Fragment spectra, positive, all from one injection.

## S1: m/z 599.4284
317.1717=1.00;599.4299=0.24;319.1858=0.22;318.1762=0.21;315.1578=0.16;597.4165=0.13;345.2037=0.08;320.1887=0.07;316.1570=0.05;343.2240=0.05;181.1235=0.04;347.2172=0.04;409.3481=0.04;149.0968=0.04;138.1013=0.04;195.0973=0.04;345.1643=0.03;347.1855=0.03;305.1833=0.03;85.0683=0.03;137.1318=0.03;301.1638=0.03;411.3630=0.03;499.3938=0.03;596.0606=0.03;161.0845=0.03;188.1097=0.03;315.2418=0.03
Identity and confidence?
Ion formula probably C35H60NaO6+. Estimated probability 0.55. RT = 523 s.
Peak formulas, by exact mass: 181.1235: C11H17O2+; 317.1717: C17H26NaO4+; 343.2240: C20H32NaO3+; 345.2037: C19H30NaO4+; 347.2172: C19H32NaO4+; 409.3481: C29H45O+; 599.4299: C35H60NaO6+ (precursor)

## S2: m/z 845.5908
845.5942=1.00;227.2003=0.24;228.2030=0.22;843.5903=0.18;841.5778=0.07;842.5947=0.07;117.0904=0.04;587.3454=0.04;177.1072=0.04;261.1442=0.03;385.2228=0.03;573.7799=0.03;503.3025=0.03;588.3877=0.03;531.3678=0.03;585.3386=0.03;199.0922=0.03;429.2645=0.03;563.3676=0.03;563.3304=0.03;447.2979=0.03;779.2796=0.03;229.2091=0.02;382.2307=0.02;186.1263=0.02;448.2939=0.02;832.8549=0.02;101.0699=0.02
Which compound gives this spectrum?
Ion formula probably C44H86NaO13+. Another ion of the same compound would help confirm this. RT = 526 s

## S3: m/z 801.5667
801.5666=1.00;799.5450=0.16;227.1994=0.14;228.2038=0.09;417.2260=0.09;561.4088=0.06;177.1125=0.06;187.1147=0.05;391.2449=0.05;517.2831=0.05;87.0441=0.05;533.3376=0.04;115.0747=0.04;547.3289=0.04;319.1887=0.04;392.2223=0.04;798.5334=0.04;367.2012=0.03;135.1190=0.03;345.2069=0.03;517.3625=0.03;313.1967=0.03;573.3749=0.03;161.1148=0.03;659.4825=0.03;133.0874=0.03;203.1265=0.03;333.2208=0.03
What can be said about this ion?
Ion formula probably C42H82NaO12+. A better scan would help confirm this. RT = 529 s

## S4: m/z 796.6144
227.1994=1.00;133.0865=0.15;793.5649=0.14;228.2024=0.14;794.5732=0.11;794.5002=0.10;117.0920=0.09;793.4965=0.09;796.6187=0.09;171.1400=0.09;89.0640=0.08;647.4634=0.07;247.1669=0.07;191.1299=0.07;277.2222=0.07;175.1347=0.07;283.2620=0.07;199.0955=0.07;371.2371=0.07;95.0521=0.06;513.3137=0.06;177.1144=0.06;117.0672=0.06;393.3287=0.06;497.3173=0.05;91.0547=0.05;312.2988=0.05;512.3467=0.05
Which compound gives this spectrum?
Ion formula probably C42H86NO12+. Estimated probability 0.56. RT = 529 s.
Peak formulas, by exact mass: 91.0547: C7H7+; 117.0920: C6H13O2+; 199.0955: C10H15O4+; 227.1994: C14H27O2+; 283.2620: C18H35O2+; 371.2371: C27H31O+; 796.6187: C42H86NO12+ (precursor)

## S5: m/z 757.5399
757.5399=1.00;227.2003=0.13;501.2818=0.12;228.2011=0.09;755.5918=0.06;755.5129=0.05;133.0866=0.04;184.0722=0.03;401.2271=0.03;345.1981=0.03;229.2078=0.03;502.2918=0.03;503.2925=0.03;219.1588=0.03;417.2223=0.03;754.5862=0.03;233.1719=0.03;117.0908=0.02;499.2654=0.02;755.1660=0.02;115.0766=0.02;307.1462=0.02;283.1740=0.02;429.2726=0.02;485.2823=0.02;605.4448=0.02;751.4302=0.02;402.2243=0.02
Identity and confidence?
Ion formula probably C40H78NaO11+. Another ion of the same compound would help confirm this. RT = 530 s

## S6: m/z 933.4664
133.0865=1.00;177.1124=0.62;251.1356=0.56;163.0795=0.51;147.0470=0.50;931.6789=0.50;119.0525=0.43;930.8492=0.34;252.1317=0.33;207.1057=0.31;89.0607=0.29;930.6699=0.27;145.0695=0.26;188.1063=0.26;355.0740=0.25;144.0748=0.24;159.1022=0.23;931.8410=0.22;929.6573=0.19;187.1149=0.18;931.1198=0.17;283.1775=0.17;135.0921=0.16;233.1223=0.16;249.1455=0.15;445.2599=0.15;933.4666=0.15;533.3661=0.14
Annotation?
Small ions: 159.1022 C8H15O3+, 89.0607 C4H9O2+. Often a marker: 89.0607 (polyethylene glycol unit); isomers are possible. RT = 535 s

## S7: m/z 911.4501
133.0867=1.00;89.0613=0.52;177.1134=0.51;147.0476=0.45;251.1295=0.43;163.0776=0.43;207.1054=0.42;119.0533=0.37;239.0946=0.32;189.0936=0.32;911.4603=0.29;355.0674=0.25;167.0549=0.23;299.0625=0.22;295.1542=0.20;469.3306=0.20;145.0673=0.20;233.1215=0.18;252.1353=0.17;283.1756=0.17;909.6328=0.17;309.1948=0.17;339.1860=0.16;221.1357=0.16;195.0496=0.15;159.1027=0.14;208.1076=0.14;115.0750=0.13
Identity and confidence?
Small ions: 159.1027 C8H15O3+. RT = 535 s

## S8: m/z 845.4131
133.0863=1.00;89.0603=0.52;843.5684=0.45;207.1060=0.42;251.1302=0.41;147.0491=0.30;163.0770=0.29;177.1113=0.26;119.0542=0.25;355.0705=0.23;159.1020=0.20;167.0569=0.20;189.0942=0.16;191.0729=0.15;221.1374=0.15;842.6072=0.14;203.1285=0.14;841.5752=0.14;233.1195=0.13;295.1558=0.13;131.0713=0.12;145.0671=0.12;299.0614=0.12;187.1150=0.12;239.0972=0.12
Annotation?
Small ions: 159.1020 C8H15O3+, 131.0713 C6H11O3+, 89.0603 C4H9O2+. Often a marker: 89.0603 (polyethylene glycol unit); isomers are possible. RT = 538 s

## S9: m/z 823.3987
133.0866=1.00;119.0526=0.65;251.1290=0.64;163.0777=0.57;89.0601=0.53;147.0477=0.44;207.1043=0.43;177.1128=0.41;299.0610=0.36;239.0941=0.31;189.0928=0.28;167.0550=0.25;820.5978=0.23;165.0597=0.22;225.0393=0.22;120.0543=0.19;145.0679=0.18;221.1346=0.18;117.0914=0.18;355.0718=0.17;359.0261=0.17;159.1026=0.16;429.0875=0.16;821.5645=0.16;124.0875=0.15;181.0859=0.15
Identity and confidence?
Small ions: 159.1026 C8H15O3+, 117.0914 C6H13O2+, 89.0601 C4H9O2+. Often a marker: 89.0601 (polyethylene glycol unit); isomers are possible. RT = 540 s

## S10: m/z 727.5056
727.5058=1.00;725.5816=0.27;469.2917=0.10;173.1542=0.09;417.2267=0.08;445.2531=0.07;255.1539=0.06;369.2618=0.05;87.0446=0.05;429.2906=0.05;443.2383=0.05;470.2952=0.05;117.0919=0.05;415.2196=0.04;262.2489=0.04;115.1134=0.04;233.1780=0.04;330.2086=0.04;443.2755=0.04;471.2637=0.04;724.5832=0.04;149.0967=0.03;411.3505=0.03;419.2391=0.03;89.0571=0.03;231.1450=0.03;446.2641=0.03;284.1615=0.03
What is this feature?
Small ions: 173.1542 C10H21O2+, 149.0967 C10H13O+, 117.0919 C6H13O2+, 87.0446 C4H7O2+. RT = 548 s

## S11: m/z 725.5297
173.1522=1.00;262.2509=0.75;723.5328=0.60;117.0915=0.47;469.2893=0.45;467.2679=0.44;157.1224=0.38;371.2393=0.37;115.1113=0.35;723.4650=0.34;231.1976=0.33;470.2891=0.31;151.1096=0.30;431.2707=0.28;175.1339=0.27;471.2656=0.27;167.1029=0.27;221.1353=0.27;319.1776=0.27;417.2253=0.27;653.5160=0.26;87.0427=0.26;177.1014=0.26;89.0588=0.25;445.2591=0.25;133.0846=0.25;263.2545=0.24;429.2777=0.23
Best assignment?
Small ions: 117.0915 C6H13O2+, 89.0588 C4H9O2+. Often a marker: 89.0588 (polyethylene glycol unit); isomers are possible. RT = 549 s

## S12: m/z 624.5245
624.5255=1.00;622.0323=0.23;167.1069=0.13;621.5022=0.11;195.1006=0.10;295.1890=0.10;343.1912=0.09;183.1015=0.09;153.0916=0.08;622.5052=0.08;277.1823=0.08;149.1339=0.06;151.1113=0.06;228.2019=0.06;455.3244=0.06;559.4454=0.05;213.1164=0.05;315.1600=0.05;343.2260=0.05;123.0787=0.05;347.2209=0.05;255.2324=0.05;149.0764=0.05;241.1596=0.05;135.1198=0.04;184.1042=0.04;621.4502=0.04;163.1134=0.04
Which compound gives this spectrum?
No annotation. RT = 561 s

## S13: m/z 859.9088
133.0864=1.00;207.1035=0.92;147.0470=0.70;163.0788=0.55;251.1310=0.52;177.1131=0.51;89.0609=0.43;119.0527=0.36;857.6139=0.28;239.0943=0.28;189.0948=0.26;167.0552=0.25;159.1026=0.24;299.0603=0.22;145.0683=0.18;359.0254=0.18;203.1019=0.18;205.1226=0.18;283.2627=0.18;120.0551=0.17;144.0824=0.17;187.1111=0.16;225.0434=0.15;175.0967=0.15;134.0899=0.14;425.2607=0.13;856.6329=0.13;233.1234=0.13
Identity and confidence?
Small ions: 159.1026 C8H15O3+. RT = 564 s

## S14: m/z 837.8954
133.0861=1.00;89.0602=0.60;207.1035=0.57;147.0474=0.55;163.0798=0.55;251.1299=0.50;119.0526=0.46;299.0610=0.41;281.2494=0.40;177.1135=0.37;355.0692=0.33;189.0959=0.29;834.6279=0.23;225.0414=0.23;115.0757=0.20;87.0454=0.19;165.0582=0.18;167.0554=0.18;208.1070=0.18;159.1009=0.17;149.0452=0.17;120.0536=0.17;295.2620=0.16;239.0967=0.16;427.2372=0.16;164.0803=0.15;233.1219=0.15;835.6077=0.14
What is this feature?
Small ions: 115.0757 C6H11O2+, 89.0602 C4H9O2+. Often a marker: 89.0602 (polyethylene glycol unit); isomers are possible. RT = 565 s

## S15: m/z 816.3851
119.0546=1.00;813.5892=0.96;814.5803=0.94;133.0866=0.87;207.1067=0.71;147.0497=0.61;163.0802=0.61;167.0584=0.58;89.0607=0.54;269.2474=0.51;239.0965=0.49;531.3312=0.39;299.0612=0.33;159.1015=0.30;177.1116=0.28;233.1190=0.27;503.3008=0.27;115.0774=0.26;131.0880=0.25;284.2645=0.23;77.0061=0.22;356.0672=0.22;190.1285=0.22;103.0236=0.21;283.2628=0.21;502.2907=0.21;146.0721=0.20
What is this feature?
Small ions: 89.0607 C4H9O2+. Often a marker: 89.0607 (polyethylene glycol unit); isomers are possible. RT = 567 s

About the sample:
Organism: Homo sapiens
Mass spectrometer: maXis
Clinical group: transplant recipients, chronic illness
Time: lab visit
Treatment: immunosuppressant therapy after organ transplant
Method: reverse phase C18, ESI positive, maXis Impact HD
Side: Right
Material: hand skin swab
Extract: methanol 100%
Data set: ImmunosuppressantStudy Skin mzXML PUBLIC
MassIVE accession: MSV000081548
